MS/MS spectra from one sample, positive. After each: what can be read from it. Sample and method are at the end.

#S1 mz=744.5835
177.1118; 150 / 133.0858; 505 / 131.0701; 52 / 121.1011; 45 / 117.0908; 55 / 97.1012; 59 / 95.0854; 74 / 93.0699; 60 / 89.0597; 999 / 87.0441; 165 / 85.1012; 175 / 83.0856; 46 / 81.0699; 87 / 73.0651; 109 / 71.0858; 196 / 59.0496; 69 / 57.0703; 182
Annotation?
Tentatively CCCCCCCCCCCCCCCCOCCOCCOCCOCCOCCOCCOCCOCCOCCOCCOCCO or a related isomer (C38H78O12, [M+NH4]+). (p = 0.63). Retention time: 8.3 min.
Ranked candidates for C38H78O12 [M+NH4]+: CCCCCCCCCCCCCCCCOCCOCCOCCOCCOCCOCCOCCOCCOCCOCCOCCO (0.63); other (0.37)
Annotated peaks: m/z 57.0703 C4H9+; m/z 59.0496 C3H7O+; m/z 71.0858 C5H11+; m/z 73.0651 C4H9O+; m/z 81.0699 C6H9+; m/z 83.0856 C6H11+; m/z 85.1012 C6H13+; m/z 87.0441 C4H7O2+; m/z 89.0597 C4H9O2+; m/z 93.0699 C7H9+; m/z 95.0854 C7H11+; m/z 97.1012 C7H13+; m/z 117.0908 C6H13O2+; m/z 131.0701 C6H11O3+; m/z 177.1118 C8H17O4+

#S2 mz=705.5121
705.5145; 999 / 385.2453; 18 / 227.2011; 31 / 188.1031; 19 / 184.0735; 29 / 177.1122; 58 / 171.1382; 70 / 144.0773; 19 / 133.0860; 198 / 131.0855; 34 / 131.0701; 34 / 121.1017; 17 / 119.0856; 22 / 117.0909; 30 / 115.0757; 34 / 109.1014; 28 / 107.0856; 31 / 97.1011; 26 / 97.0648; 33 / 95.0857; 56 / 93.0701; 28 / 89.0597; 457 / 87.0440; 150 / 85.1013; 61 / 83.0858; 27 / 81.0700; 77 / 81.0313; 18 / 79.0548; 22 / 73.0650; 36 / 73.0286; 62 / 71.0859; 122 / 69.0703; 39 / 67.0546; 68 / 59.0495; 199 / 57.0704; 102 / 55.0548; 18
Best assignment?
Best ion formula, uncertain: C36H74NaO11+. This ion alone may not settle the call. (p = 0.70). Retention time: 8.3 min.
Annotated peaks: m/z 57.0704 C4H9+; m/z 59.0495 C3H7O+; m/z 67.0546 C5H7+; m/z 69.0703 C5H9+; m/z 71.0859 C5H11+; m/z 73.0286 C3H5O2+; m/z 73.0650 C4H9O+; m/z 79.0548 C6H7+; m/z 81.0700 C6H9+; m/z 83.0858 C6H11+; m/z 85.1013 C6H13+; m/z 87.0440 C4H7O2+; m/z 89.0597 C4H9O2+; m/z 93.0701 C7H9+; m/z 95.0857 C7H11+; m/z 97.0648 C6H9O+; m/z 97.1011 C7H13+; m/z 107.0856 C8H11+; m/z 109.1014 C8H13+; m/z 115.0757 C6H11O2+; m/z 117.0909 C6H13O2+; m/z 119.0856 C9H11+; m/z 131.0701 C6H11O3+; m/z 131.0855 C10H11+; m/z 171.1382 C10H19O2+; m/z 177.1122 C8H17O4+; m/z 227.2011 C14H27O2+; m/z 705.5145 C36H74NaO11+ (precursor)

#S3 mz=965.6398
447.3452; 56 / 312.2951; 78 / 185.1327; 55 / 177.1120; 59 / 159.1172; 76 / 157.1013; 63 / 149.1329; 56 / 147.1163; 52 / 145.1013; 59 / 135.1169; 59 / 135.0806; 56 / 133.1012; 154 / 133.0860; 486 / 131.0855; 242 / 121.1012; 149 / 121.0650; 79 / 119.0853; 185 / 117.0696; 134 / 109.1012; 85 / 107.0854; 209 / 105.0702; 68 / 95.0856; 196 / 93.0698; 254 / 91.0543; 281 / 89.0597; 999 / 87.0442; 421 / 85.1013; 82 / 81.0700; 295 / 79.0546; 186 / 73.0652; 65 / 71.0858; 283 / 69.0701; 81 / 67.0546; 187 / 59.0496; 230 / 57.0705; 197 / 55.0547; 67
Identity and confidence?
Fragments with one fitting formula: 159.1172 C12H15+, 157.1013 C12H13+, 149.1329 C11H17+, 147.1163 C11H15+, 145.1013 C11H13+, 135.1169 C10H15+, 135.0806 C9H11O+, 131.0855 C10H11+, 121.0650 C8H9O+, 119.0853 C9H11+, 117.0696 C9H9+, 109.1012 C8H13+, 107.0854 C8H11+, 105.0702 C8H9+, 95.0856 C7H11+, 93.0698 C7H9+, 91.0543 C7H7+, 89.0597 C4H9O2+, 87.0442 C4H7O2+, 85.1013 C6H13+, 81.0700 C6H9+, 79.0546 C6H7+, 73.0652 C4H9O+, 71.0858 C5H11+, 69.0701 C5H9+, 67.0546 C5H7+, 59.0496 C3H7O+, 57.0705 C4H9+, 55.0547 C4H7+. Retention time: 8.4 min.

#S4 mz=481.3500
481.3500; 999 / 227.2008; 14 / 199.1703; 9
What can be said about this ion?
Ion C26H50NaO6+, likely [M+Na]+ of C26H50O6; structure open. This ion alone may not settle the call. (p = 0.84). Retention time: 8.2 min.
Annotated peaks: m/z 199.1703 C12H23O2+; m/z 227.2008 C14H27O2+; m/z 481.3500 C26H50NaO6+ (precursor)

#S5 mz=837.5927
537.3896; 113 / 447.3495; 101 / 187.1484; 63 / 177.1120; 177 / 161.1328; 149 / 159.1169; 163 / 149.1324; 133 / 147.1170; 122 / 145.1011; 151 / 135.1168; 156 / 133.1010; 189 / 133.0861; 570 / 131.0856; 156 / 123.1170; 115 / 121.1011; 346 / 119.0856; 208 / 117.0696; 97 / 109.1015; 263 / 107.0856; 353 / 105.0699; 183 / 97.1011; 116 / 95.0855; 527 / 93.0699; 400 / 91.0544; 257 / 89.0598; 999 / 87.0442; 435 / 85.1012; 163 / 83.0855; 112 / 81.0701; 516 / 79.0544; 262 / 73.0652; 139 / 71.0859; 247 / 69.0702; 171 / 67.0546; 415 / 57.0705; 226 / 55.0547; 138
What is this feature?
Best ion formula, uncertain: C42H86NaO14+. This ion alone may not settle the call. (p = 0.60). Retention time: 8.2 min.
Annotated peaks: m/z 55.0547 C4H7+; m/z 57.0705 C4H9+; m/z 67.0546 C5H7+; m/z 69.0702 C5H9+; m/z 71.0859 C5H11+; m/z 73.0652 C4H9O+; m/z 79.0544 C6H7+; m/z 81.0701 C6H9+; m/z 83.0855 C6H11+; m/z 85.1012 C6H13+; m/z 87.0442 C4H7O2+; m/z 89.0598 C4H9O2+; m/z 91.0544 C7H7+; m/z 93.0699 C7H9+; m/z 95.0855 C7H11+; m/z 97.1011 C7H13+; m/z 105.0699 C8H9+; m/z 107.0856 C8H11+; m/z 109.1015 C8H13+; m/z 117.0696 C9H9+; m/z 119.0856 C9H11+; m/z 123.1170 C9H15+; m/z 131.0856 C10H11+; m/z 135.1168 C10H15+; m/z 145.1011 C11H13+; m/z 147.1170 C11H15+; m/z 149.1324 C11H17+; m/z 159.1169 C12H15+; m/z 161.1328 C12H17+; m/z 177.1120 C8H17O4+; m/z 187.1484 C14H19+

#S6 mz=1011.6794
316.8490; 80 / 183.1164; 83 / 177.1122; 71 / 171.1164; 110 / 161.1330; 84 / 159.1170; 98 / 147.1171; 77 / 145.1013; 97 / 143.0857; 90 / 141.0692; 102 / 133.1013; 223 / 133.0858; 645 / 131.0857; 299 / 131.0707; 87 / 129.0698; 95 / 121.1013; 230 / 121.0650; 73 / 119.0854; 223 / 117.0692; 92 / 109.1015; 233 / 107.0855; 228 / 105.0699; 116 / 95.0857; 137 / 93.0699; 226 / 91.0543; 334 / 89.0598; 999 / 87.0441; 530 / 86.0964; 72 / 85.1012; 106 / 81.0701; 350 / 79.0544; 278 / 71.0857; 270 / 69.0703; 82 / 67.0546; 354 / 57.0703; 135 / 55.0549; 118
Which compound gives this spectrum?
Ion C50H100NaO18+, likely [M+Na]+ of C50H100O18; structure open. This ion alone may not settle the call. (p = 0.81). Retention time: 8.4 min.
Annotated peaks: m/z 55.0549 C4H7+; m/z 57.0703 C4H9+; m/z 67.0546 C5H7+; m/z 69.0703 C5H9+; m/z 71.0857 C5H11+; m/z 79.0544 C6H7+; m/z 81.0701 C6H9+; m/z 85.1012 C6H13+; m/z 87.0441 C4H7O2+; m/z 89.0598 C4H9O2+; m/z 91.0543 C7H7+; m/z 93.0699 C7H9+; m/z 95.0857 C7H11+; m/z 105.0699 C8H9+; m/z 107.0855 C8H11+; m/z 109.1015 C8H13+; m/z 117.0692 C9H9+; m/z 119.0854 C9H11+; m/z 121.0650 C8H9O+; m/z 129.0698 C10H9+; m/z 131.0707 C6H11O3+; m/z 131.0857 C10H11+; m/z 141.0692 C11H9+; m/z 143.0857 C11H11+; m/z 145.1013 C11H13+; m/z 147.1171 C11H15+; m/z 159.1170 C12H15+; m/z 161.1330 C12H17+; m/z 171.1164 C13H15+; m/z 177.1122 C8H17O4+; m/z 183.1164 C14H15+

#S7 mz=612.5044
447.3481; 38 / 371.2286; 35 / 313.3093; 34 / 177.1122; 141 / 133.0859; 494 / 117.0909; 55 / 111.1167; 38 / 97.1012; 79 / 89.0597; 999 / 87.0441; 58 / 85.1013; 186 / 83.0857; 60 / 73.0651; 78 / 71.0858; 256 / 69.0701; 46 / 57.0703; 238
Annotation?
Tentatively CCCCCCCCCCCCCCCCOCCOCCOCCOCCOCCOCCOCCOCCO or a related isomer (C32H66O9, [M+NH4]+). (p = 0.69). Retention time: 8.3 min.
Ranked candidates for C32H66O9 [M+NH4]+: CCCCCCCCCCCCCCCCOCCOCCOCCOCCOCCOCCOCCOCCO (0.69); other (0.31)
Annotated peaks: m/z 57.0703 C4H9+; m/z 69.0701 C5H9+; m/z 71.0858 C5H11+; m/z 73.0651 C4H9O+; m/z 83.0857 C6H11+; m/z 85.1013 C6H13+; m/z 87.0441 C4H7O2+; m/z 97.1012 C7H13+; m/z 117.0909 C6H13O2+

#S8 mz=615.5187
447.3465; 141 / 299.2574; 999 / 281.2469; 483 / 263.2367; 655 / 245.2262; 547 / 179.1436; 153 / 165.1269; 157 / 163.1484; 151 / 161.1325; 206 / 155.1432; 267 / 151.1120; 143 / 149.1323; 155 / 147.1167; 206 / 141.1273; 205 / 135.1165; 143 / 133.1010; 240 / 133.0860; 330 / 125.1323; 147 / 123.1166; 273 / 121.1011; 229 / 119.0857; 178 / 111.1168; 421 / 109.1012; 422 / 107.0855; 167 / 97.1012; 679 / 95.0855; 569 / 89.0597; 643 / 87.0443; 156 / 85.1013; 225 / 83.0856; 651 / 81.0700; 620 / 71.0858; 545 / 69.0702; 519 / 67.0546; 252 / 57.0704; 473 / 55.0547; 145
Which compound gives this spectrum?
Fragments with one fitting formula: 163.1484 C12H19+, 161.1325 C12H17+, 155.1432 C10H19O+, 151.1120 C10H15O+, 149.1323 C11H17+, 147.1167 C11H15+, 135.1165 C10H15+, 125.1323 C9H17+, 123.1166 C9H15+, 119.0857 C9H11+, 111.1168 C8H15+, 109.1012 C8H13+, 107.0855 C8H11+, 97.1012 C7H13+, 95.0855 C7H11+, 89.0597 C4H9O2+, 87.0443 C4H7O2+, 85.1013 C6H13+, 83.0856 C6H11+, 81.0700 C6H9+, 71.0858 C5H11+, 69.0702 C5H9+, 67.0546 C5H7+, 57.0704 C4H9+, 55.0547 C4H7+. Retention time: 8.3 min.

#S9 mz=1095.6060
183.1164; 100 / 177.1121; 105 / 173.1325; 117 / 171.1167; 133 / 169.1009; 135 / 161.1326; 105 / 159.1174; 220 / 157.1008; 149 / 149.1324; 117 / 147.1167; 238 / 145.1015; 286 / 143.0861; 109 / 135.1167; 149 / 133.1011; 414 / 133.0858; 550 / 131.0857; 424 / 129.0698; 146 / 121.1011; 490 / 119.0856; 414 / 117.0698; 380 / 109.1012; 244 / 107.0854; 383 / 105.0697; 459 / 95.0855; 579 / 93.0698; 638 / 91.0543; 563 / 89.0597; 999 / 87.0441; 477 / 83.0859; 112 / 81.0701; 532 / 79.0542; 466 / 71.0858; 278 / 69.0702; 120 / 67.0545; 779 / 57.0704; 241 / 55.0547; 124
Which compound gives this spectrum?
Fragments with one fitting formula: 173.1325 C13H17+, 171.1167 C13H15+, 169.1009 C13H13+, 161.1326 C12H17+, 159.1174 C12H15+, 157.1008 C12H13+, 149.1324 C11H17+, 147.1167 C11H15+, 145.1015 C11H13+, 143.0861 C11H11+, 135.1167 C10H15+, 131.0857 C10H11+, 129.0698 C10H9+, 119.0856 C9H11+, 117.0698 C9H9+, 109.1012 C8H13+, 107.0854 C8H11+, 105.0697 C8H9+, 95.0855 C7H11+, 93.0698 C7H9+, 91.0543 C7H7+, 89.0597 C4H9O2+, 87.0441 C4H7O2+, 83.0859 C6H11+, 81.0701 C6H9+, 79.0542 C6H7+, 71.0858 C5H11+, 69.0702 C5H9+, 67.0545 C5H7+, 57.0704 C4H9+, 55.0547 C4H7+. Retention time: 8.3 min.

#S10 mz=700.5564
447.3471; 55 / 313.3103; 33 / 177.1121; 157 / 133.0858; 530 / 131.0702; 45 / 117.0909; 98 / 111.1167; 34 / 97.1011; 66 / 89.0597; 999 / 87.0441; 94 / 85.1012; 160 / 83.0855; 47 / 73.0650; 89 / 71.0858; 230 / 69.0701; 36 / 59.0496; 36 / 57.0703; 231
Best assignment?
Tentatively CCCCCCCCCCCCCCCCOCCOCCOCCOCCOCCOCCOCCOCCOCCOCCO or a related isomer (C36H74O11, [M+NH4]+). Class: Organooxygen compounds. (p = 0.52). Retention time: 8.3 min.
Ranked candidates for C36H74O11 [M+NH4]+: CCCCCCCCCCCCCCCCOCCOCCOCCOCCOCCOCCOCCOCCOCCOCCO (0.40); other (0.60)
Annotated peaks: m/z 57.0703 C4H9+; m/z 71.0858 C5H11+; m/z 73.0650 C4H9O+; m/z 83.0855 C6H11+; m/z 85.1012 C6H13+; m/z 87.0441 C4H7O2+; m/z 89.0597 C4H9O2+; m/z 97.1011 C7H13+; m/z 117.0909 C6H13O2+; m/z 131.0702 C6H11O3+; m/z 177.1121 C8H17O4+

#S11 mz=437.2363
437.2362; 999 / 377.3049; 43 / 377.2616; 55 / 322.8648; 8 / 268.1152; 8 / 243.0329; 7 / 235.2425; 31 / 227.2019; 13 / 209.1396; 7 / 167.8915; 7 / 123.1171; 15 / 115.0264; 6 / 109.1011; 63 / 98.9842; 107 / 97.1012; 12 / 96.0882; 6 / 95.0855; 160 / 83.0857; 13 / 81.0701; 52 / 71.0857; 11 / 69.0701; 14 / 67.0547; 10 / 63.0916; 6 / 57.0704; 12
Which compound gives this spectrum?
Best ion formula, uncertain: C18H38NaO10+. This ion alone may not settle the call. (p = 0.51). Retention time: 8.3 min.
Annotated peaks: m/z 57.0704 C4H9+; m/z 67.0547 C5H7+; m/z 69.0701 C5H9+; m/z 71.0857 C5H11+; m/z 81.0701 C6H9+; m/z 83.0857 C6H11+; m/z 95.0855 C7H11+; m/z 97.1012 C7H13+; m/z 109.1011 C8H13+; m/z 123.1171 C9H15+; m/z 437.2362 C18H38NaO10+ (precursor)

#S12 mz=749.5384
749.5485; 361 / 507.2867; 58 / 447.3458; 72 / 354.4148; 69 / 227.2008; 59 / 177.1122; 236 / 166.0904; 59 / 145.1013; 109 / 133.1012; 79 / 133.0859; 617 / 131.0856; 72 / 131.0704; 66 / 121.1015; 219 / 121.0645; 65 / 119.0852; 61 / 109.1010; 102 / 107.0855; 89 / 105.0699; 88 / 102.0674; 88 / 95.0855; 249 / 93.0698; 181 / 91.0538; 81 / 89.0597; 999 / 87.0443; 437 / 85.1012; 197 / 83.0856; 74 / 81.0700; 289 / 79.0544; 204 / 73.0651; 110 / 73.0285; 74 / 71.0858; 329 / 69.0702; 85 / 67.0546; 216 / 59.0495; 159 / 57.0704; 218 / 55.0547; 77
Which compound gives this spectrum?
Tentatively CCCCCCCCCCCCCCCCOCCOCCOCCOCCOCCOCCOCCOCCOCCOCCOCCO or a related isomer (C38H78O12, [M+Na]+). This ion alone may not settle the call. (p = 0.51). Retention time: 8.3 min.
Annotated peaks: m/z 55.0547 C4H7+; m/z 57.0704 C4H9+; m/z 59.0495 C3H7O+; m/z 67.0546 C5H7+; m/z 69.0702 C5H9+; m/z 71.0858 C5H11+; m/z 73.0285 C3H5O2+; m/z 73.0651 C4H9O+; m/z 79.0544 C6H7+; m/z 81.0700 C6H9+; m/z 83.0856 C6H11+; m/z 85.1012 C6H13+; m/z 87.0443 C4H7O2+; m/z 89.0597 C4H9O2+; m/z 91.0538 C7H7+; m/z 93.0698 C7H9+; m/z 95.0855 C7H11+; m/z 105.0699 C8H9+; m/z 107.0855 C8H11+; m/z 109.1010 C8H13+; m/z 119.0852 C9H11+; m/z 121.0645 C8H9O+; m/z 131.0704 C6H11O3+; m/z 131.0856 C10H11+; m/z 145.1013 C11H13+; m/z 177.1122 C8H17O4+; m/z 227.2008 C14H27O2+

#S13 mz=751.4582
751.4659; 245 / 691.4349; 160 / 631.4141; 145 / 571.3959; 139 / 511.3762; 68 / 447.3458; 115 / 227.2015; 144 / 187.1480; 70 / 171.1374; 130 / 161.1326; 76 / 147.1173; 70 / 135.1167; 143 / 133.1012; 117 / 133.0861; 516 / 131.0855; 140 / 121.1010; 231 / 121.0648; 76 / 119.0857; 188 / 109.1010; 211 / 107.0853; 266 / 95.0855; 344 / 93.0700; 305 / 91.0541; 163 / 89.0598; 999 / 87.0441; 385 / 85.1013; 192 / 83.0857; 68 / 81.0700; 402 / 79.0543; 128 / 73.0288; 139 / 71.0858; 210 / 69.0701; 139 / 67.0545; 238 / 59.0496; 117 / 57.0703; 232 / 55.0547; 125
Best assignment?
Best ion formula, uncertain: C41H67O12+. A better scan would help confirm this. (p = 0.65). Retention time: 8.2 min.
Annotated peaks: m/z 55.0547 C4H7+; m/z 57.0703 C4H9+; m/z 59.0496 C3H7O+; m/z 67.0545 C5H7+; m/z 69.0701 C5H9+; m/z 71.0858 C5H11+; m/z 73.0288 C3H5O2+; m/z 79.0543 C6H7+; m/z 81.0700 C6H9+; m/z 83.0857 C6H11+; m/z 85.1013 C6H13+; m/z 87.0441 C4H7O2+; m/z 91.0541 C7H7+; m/z 93.0700 C7H9+; m/z 95.0855 C7H11+; m/z 107.0853 C8H11+; m/z 109.1010 C8H13+; m/z 119.0857 C9H11+; m/z 121.0648 C8H9O+; m/z 131.0855 C10H11+; m/z 135.1167 C10H15+; m/z 147.1173 C11H15+; m/z 161.1326 C12H17+; m/z 171.1374 C10H19O2+; m/z 187.1480 C14H19+; m/z 227.2015 C14H27O2+; m/z 447.3458 C28H47O4+; m/z 511.3762 C33H51O4+; m/z 751.4659 C41H67O12+ (precursor)

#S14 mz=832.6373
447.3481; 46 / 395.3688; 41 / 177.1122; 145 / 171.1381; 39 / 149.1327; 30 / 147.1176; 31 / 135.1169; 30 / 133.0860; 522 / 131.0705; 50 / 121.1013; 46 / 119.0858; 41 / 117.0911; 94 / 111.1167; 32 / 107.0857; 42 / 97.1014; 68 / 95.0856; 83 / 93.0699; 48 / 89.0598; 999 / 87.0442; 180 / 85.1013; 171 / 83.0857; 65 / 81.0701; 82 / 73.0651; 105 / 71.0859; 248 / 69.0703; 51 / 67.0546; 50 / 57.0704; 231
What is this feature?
Tentatively CCCCCCCCCCCCCCCCOCCOCCOCCOCCOCCOCCOCCOCCOCCOCCOCCOCCOCCO or a related isomer (C42H86O14, [M+NH4]+). (p = 0.54). Retention time: 8.2 min.
Ranked candidates for C42H86O14 [M+NH4]+: CCCCCCCCCCCCCCCCOCCOCCOCCOCCOCCOCCOCCOCCOCCOCCOCCOCCOCCO (0.54); other (0.46)
Annotated peaks: m/z 57.0704 C4H9+; m/z 67.0546 C5H7+; m/z 69.0703 C5H9+; m/z 71.0859 C5H11+; m/z 73.0651 C4H9O+; m/z 81.0701 C6H9+; m/z 83.0857 C6H11+; m/z 85.1013 C6H13+; m/z 87.0442 C4H7O2+; m/z 89.0598 C4H9O2+; m/z 93.0699 C7H9+; m/z 95.0856 C7H11+; m/z 97.1014 C7H13+; m/z 107.0857 C8H11+; m/z 117.0911 C6H13O2+; m/z 119.0858 C9H11+; m/z 131.0705 C6H11O3+; m/z 177.1122 C8H17O4+; m/z 395.3688 C29H47+; m/z 447.3481 C28H47O4+

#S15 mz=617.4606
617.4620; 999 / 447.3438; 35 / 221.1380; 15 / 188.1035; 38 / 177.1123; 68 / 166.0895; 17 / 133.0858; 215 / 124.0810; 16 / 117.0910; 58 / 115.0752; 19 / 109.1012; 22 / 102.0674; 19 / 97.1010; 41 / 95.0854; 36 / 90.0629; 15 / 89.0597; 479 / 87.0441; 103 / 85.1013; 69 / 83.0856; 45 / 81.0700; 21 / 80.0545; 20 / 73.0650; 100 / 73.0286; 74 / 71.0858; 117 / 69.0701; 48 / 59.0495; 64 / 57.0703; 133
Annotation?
Tentatively CCCCCCCCCCCCCCCCOCCOCCOCCOCCOCCOCCOCCOCCO or a related isomer (C32H66O9, [M+Na]+). This ion alone may not settle the call. (p = 0.64). Retention time: 8.4 min.
Annotated peaks: m/z 57.0703 C4H9+; m/z 59.0495 C3H7O+; m/z 69.0701 C5H9+; m/z 71.0858 C5H11+; m/z 73.0286 C3H5O2+; m/z 73.0650 C4H9O+; m/z 81.0700 C6H9+; m/z 83.0856 C6H11+; m/z 85.1013 C6H13+; m/z 87.0441 C4H7O2+; m/z 95.0854 C7H11+; m/z 97.1010 C7H13+; m/z 109.1012 C8H13+; m/z 117.0910 C6H13O2+; m/z 617.4620 C32H66NaO9+ (precursor)

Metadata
Organism: Homo sapiens
Instrument: Q Exactive
Study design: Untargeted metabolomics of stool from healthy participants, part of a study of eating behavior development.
Method: C18 RP-UHPLC, Q Exactive, positive mode
Extract: ethanol-water (9:1)
Material: stool
Clinical group: healthy
Data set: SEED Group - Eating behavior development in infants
Tags: Metabolomics
